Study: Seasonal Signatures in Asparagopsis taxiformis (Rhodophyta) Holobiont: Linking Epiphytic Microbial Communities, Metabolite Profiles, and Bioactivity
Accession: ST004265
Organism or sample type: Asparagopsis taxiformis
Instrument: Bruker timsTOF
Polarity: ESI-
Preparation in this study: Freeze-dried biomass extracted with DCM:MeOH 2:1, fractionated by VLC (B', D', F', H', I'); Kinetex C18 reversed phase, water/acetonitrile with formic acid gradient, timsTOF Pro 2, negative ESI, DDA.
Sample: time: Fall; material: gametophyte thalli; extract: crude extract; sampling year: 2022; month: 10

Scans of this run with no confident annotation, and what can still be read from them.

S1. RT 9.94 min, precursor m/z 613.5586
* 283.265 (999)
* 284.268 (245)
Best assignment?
Formula candidates: C41H73O3- (53% of fragment height).

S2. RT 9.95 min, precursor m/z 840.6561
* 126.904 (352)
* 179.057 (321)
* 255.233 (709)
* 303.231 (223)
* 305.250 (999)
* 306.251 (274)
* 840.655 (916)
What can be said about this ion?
A weak lead: HexCer 42:2;O4, C48H91NO10, [M-H]-. This ion alone may not settle the call. Estimated probability 0.62.

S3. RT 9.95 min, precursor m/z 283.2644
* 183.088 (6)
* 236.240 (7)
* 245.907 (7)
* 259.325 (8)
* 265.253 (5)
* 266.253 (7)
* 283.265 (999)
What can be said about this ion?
C18H35O2-; most likely C18H36O2 as [M-H]-. No structure assigned.

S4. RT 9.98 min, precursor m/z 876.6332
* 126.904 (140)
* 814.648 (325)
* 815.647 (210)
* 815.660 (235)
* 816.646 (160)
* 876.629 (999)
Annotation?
Best ion formula, uncertain: C47H91NO11P-.

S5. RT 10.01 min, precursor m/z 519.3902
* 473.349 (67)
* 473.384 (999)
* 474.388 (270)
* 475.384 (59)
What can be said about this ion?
Best ion formula, uncertain: C28H55O8-. Estimated probability 0.72.

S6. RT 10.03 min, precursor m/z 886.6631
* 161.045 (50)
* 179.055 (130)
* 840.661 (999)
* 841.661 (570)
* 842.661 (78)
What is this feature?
The ion is C49H92NO12-.

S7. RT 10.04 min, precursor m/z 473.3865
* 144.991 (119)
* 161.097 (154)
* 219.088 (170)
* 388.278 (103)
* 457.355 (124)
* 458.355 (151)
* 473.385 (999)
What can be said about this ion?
Best ion formula, uncertain: C27H53O6-. This ion alone may not settle the call. Estimated probability 0.57.

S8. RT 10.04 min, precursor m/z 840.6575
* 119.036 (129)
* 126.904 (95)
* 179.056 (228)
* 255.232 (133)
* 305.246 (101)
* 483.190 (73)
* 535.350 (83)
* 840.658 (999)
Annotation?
Likely the lipid HexCer 42:2;O4 (C48H91NO10, [M-H]-). This ion alone may not settle the call. Estimated probability 0.78.

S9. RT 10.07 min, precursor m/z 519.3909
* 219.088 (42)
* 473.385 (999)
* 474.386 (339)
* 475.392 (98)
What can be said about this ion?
Fragment formulas: 473.385 C27H53O6-, 219.088 C9H15O6-. Best ion formula, uncertain: C28H55O8-. Estimated probability 0.72.

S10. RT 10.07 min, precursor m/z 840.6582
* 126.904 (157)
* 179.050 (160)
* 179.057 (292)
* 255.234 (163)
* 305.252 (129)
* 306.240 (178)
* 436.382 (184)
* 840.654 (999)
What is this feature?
The ion is C48H90NO10-. This ion alone may not settle the call.

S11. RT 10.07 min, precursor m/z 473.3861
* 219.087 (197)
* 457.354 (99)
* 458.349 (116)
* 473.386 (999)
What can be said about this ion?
Best ion formula, uncertain: C27H53O6-. This ion alone may not settle the call. Estimated probability 0.64.

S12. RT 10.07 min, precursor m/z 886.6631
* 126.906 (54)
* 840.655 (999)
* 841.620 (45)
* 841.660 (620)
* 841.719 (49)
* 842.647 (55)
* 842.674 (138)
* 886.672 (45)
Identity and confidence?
Best ion formula, uncertain: C49H92NO12-. This spectrum alone may not be enough to confirm it. Estimated probability 0.68.

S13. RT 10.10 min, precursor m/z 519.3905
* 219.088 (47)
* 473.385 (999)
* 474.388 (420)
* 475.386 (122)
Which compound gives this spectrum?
Assigned ions: 473.385 C27H53O6-, 219.088 C9H15O6-. Best ion formula, uncertain: C28H55O8-. Estimated probability 0.72.

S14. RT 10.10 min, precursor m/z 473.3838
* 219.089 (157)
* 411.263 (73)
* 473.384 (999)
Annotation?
Best ion formula, uncertain: C27H53O6-. This ion alone may not settle the call.

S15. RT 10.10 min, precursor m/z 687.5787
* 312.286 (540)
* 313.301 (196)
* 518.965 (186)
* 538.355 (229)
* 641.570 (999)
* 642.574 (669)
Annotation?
Best ion formula, uncertain: C40H79O8-. This scan alone may not settle the call.

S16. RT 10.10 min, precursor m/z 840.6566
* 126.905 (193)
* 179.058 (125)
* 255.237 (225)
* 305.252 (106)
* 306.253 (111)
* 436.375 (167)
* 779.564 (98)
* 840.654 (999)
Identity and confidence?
Best ion formula, uncertain: C48H90NO10-. This ion alone may not settle the call.

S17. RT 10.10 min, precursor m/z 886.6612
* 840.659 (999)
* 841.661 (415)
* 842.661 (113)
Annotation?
The ion is C49H92NO12-. Likely class: Sphingolipids. This scan alone may not settle the call. Estimated probability 0.98.

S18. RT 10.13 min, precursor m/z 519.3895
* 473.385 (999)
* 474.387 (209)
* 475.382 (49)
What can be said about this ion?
Best ion formula, uncertain: C28H55O8-. Estimated probability 0.72.

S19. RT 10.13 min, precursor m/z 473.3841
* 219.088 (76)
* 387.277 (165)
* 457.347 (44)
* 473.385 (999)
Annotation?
Best ion formula, uncertain: C27H53O6-. This ion alone may not settle the call. Estimated probability 0.60.

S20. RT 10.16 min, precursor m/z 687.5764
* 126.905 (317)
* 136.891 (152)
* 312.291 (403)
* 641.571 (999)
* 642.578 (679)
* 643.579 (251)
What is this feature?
Reads as inorganic or metal-containing ion. Estimated probability 0.80.

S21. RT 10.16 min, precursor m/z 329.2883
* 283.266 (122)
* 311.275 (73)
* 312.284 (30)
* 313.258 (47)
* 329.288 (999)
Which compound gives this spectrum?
Best ion formula, uncertain: C20H41OS-. This scan alone may not settle the call.

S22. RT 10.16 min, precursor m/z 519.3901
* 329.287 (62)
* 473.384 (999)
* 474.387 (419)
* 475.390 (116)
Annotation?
The ion is C28H55O8-. This scan alone may not settle the call. Estimated probability 0.96.

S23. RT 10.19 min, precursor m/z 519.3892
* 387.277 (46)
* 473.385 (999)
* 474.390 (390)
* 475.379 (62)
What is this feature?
The ion is C28H55O8-. This scan alone may not settle the call. Estimated probability 0.96.

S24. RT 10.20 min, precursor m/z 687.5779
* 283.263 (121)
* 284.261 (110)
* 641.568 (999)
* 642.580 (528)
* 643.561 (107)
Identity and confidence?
Best ion formula, uncertain: C40H79O8-. This scan alone may not settle the call.

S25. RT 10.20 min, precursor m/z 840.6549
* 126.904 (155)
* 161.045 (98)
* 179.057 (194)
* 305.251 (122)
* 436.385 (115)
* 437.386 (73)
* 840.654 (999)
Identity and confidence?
Best ion formula, uncertain: C48H90NO10-. This ion alone may not settle the call.

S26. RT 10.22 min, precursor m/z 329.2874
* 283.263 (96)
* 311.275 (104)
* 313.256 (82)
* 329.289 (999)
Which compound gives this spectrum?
Best ion formula, uncertain: C20H41OS-. This scan alone may not settle the call.

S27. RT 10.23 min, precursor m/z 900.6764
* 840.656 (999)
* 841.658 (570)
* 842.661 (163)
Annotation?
Losses from the precursor: C2H4O2 to 840.656.

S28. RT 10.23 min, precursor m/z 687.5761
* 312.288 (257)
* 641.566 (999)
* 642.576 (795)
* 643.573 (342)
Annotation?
Reads as inorganic or metal-containing ion. Estimated probability 0.80.

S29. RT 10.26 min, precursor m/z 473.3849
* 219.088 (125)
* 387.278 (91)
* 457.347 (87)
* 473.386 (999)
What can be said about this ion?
Best ion formula, uncertain: C27H53O6-. This scan alone may not settle the call.
